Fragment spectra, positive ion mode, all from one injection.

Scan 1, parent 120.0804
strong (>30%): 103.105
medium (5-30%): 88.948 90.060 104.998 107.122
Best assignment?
Best ion formula, uncertain: C8H10N+. This scan alone may not settle the call. Some main peaks are unassigned, so the spectrum may be mixed. It comes off at 8.3 min.

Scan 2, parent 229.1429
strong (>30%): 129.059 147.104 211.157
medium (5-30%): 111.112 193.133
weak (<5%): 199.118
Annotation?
Best ion formula, uncertain: C12H21O4+. This scan alone may not settle the call. Some main peaks are unassigned, so the spectrum may be mixed. It comes off at 8.3 min.

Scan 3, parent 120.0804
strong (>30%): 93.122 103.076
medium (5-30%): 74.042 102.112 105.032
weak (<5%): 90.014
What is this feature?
Best ion formula, uncertain: C8H10N+. This scan alone may not settle the call. Some main peaks are unassigned, so the spectrum may be mixed. It comes off at 8.3 min.

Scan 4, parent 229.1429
strong (>30%): 129.080 147.080 [C10H11O+ (loss of C2H10O3)] 211.132 [C12H19O3+ (loss of H2O)]
medium (5-30%): 111.090 193.106
weak (<5%): 83.112
Which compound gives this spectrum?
Best ion formula, uncertain: C12H21O4+. This scan alone may not settle the call. Estimated probability 0.85. It comes off at 8.4 min.

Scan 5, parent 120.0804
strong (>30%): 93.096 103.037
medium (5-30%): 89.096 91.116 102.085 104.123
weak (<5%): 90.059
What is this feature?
Best ion formula, uncertain: C8H10N+. This scan alone may not settle the call. Some main peaks are unassigned, so the spectrum may be mixed. It comes off at 8.4 min.

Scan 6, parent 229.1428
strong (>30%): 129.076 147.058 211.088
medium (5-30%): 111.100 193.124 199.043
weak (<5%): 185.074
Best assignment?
Ion formula C12H21O4+; adduct and structure open. This scan alone may not settle the call. Some main peaks are unassigned, so the spectrum may be mixed. It comes off at 8.4 min.

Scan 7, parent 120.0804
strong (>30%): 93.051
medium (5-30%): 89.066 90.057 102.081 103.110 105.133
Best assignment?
Best ion formula, uncertain: C8H10N+. This scan alone may not settle the call. Some main peaks are unassigned, so the spectrum may be mixed. It comes off at 8.4 min.

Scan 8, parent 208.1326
strong (>30%): 131.107 [C7H15O2+ (loss of C5H3N)] 149.084
medium (5-30%): 103.133 107.131
What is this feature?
Best ion formula, uncertain: C12H18NO2+. This scan alone may not settle the call. Estimated probability 0.76. It comes off at 8.4 min.

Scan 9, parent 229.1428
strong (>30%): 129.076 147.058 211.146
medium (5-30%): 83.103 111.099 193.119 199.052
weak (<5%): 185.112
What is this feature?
Best ion formula, uncertain: C12H21O4+. This scan alone may not settle the call. Some main peaks are unassigned, so the spectrum may be mixed. It comes off at 8.4 min.

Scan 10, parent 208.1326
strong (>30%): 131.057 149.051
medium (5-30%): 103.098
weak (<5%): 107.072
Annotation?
Best ion formula, uncertain: C12H18NO2+. This scan alone may not settle the call. Some main peaks are unassigned, so the spectrum may be mixed. It comes off at 8.4 min.

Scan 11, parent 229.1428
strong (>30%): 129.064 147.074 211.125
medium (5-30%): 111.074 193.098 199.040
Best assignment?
Best ion formula, uncertain: C12H21O4+. This scan alone may not settle the call. Some main peaks are unassigned, so the spectrum may be mixed. It comes off at 8.4 min.

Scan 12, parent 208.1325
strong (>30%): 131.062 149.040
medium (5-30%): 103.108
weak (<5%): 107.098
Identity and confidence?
Best ion formula, uncertain: C12H18NO2+. This scan alone may not settle the call. Some main peaks are unassigned, so the spectrum may be mixed. It comes off at 8.4 min.

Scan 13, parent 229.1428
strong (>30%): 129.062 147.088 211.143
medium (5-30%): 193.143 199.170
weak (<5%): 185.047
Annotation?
Best ion formula, uncertain: C12H21O4+. This scan alone may not settle the call. Some main peaks are unassigned, so the spectrum may be mixed. It comes off at 8.4 min.

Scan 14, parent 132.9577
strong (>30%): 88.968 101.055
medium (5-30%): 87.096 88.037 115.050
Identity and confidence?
Likely inorganic or metal-containing ion. This scan alone may not settle the call. Estimated probability 0.69. It comes off at 8.4 min.

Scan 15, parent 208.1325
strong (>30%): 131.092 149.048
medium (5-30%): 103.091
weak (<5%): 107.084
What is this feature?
Best ion formula, uncertain: C12H18NO2+. This scan alone may not settle the call. Some main peaks are unassigned, so the spectrum may be mixed. It comes off at 8.4 min.

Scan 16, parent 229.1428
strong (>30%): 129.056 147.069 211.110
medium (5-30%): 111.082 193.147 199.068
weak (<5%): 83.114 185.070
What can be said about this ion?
Best ion formula, uncertain: C12H21O4+. This scan alone may not settle the call. Some main peaks are unassigned, so the spectrum may be mixed. It comes off at 8.4 min.

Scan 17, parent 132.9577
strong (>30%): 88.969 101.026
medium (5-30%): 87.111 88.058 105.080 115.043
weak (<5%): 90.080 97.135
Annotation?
Likely inorganic or metal-containing ion. This scan alone may not settle the call. Estimated probability 0.72. It comes off at 8.4 min.

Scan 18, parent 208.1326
strong (>30%): 131.048 [C9H7O+ (loss of C3H11NO)] 149.024
medium (5-30%): 103.082 107.087 [C8H11+]
Annotation?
Best ion formula, uncertain: C12H18NO2+. This scan alone may not settle the call. Estimated probability 0.86. It comes off at 8.5 min.

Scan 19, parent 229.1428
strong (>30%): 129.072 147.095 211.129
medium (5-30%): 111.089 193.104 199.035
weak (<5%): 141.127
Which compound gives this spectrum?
Best ion formula, uncertain: C12H21O4+. This scan alone may not settle the call. It comes off at 8.5 min.

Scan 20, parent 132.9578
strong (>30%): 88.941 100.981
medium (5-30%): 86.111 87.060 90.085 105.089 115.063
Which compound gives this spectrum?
Likely inorganic or metal-containing ion. This scan alone may not settle the call. Estimated probability 0.74. It comes off at 8.5 min.

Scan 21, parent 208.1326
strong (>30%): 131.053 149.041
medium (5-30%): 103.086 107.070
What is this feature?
Best ion formula, uncertain: C12H18NO2+. This scan alone may not settle the call. Some main peaks are unassigned, so the spectrum may be mixed. It comes off at 8.5 min.

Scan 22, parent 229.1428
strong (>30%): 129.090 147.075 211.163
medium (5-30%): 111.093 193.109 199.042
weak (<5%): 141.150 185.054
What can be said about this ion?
Best ion formula, uncertain: C12H21O4+. This scan alone may not settle the call. Some main peaks are unassigned, so the spectrum may be mixed. It comes off at 8.5 min.

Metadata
Species: Homo sapiens
Instrument: LTQ Orbitrap Velos (Thermo Scientific)
Sample metadata: material: maternal plasma
Data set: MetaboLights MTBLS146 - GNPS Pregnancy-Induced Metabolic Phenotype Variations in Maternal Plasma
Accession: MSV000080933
